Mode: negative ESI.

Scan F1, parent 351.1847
96.960 | 37 "HO4S-",
271.228 | 12 "C16H31O3- (loss of SO3)",
351.184 | 100 "precursor"
ID: Likely formula C16H32O6S ([M-H]-, ion C16H31O6S-). (p = 1.00).
Chance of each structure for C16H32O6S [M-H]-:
- 2-sulfooxyhexadecanoic acid, CCCCCCCCCCCCCCC(OS(=O)(=O)O)C(=O)O (0.25)
- O=C(O)CCCCCCCCCCCCCCCOS(=O)(=O)O (in silico) (0.04)
- not listed (0.71)

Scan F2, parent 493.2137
194.061 | 13 "C13H8NO-",
433.156 | 20 "C28H21N2O3- (loss of C3H8O)",
435.172 | 53 "C28H23N2O3- (loss of C3H6O)",
447.135 | 13,
493.213 | 100 "precursor"
ID: Tentative composition C31H29N2O4-. A better scan would help confirm this. (p = 0.87).

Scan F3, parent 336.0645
258.077 | 46 "C14H12NO4- (loss of C2H3ClO)",
300.088 | 100 "C16H14NO5- (loss of HCl)",
336.064 | 4 "precursor"
ID: Likely formula C16H15NO5 ([M+Cl]-, ion C16H15ClNO5-). (p = 0.85).

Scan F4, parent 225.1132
163.113 | 49 "C11H15O- (loss of CH2O3)",
181.123 | 100 "C11H17O2- (loss of CO2)",
225.113 | 37 "precursor"
ID: Likely formula C12H18O4 ([M-H]-, ion C12H17O4-). (p = 0.99).

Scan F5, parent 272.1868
74.025 | 70 "C2H4NO2-",
130.051 | 100 "C5H8NO3-",
272.187 | 29 "precursor"
ID: A weak lead: FA 12:0;O amide of glycine, C14H27NO4, [M-H]-. (p = 0.64).

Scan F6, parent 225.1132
163.113 | 41 "C11H15O- (loss of CH2O3)",
181.123 | 100 "C11H17O2- (loss of CO2)",
225.113 | 30 "precursor"
ID: Likely formula C12H18O4 ([M-H]-, ion C12H17O4-). (p = 0.99).

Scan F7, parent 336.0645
258.077 | 44 "C14H12NO4- (loss of C2H3ClO)",
300.088 | 100 "C16H14NO5- (loss of HCl)",
336.064 | 5 "precursor"
ID: Likely formula C16H15NO5 ([M+Cl]-, ion C16H15ClNO5-). (p = 0.85).

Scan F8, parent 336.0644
258.077 | 48 "C14H12NO4- (loss of C2H3ClO)",
300.088 | 100 "C16H14NO5- (loss of HCl)",
336.064 | 4 "precursor"
ID: Likely formula C16H15NO5 ([M+Cl]-, ion C16H15ClNO5-). (p = 0.85).

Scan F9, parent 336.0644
258.077 | 46 "C14H12NO4- (loss of C2H3ClO)",
300.088 | 100 "C16H14NO5- (loss of HCl)",
336.064 | 3 "precursor"
ID: Likely formula C16H15NO5 ([M+Cl]-, ion C16H15ClNO5-). (p = 0.85).

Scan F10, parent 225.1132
163.113 | 42 "C11H15O- (loss of CH2O3)",
181.123 | 100 "C11H17O2- (loss of CO2)",
225.113 | 32 "precursor"
ID: Likely formula C12H18O4 ([M-H]-, ion C12H17O4-). (p = 0.99).

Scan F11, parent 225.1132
163.113 | 42 "C11H15O- (loss of CH2O3)",
181.124 | 100 "C11H17O2- (loss of CO2)",
225.113 | 33 "precursor"
ID: Likely formula C12H18O4 ([M-H]-, ion C12H17O4-). (p = 0.99).

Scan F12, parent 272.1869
74.025 | 100 "C2H4NO2-",
130.051 | 53 "C5H8NO3-",
272.187 | 14 "precursor"
ID: A weak lead: FA 12:0;O amide of glycine, C14H27NO4, [M-H]-. (p = 0.64).

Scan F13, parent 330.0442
285.010 | 3,
300.034 | 100 "C15H10NO4S- (loss of CH2O)",
330.044 | 36 "precursor"
ID: Likely formula C16H13NO5S ([M-H]-, ion C16H12NO5S-). (p = 0.84).

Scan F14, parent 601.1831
112.986 | 6,
174.956 | 5,
225.113 | 7 "C12H17O4-",
242.140 | 7,
272.187 | 13,
300.088 | 100 "C16H14NO5-",
301.091 | 17,
330.044 | 4,
336.065 | 24 "C19H12O6-•",
337.068 | 4,
338.062 | 7,
346.093 | 6 "C17H16NO7-",
357.240 | 9,
415.234 | 16,
416.237 | 4,
426.968 | 34,
501.177 | 3,
601.183 | 24 "precursor"
ID: Composition C32H29N2O10-; not identified further. A better scan would help confirm this. (p = 0.96).

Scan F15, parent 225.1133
163.113 | 41 "C11H15O- (loss of CH2O3)",
181.124 | 100 "C11H17O2- (loss of CO2)",
225.113 | 31 "precursor"
ID: Likely formula C12H18O4 ([M-H]-, ion C12H17O4-). (p = 0.99).
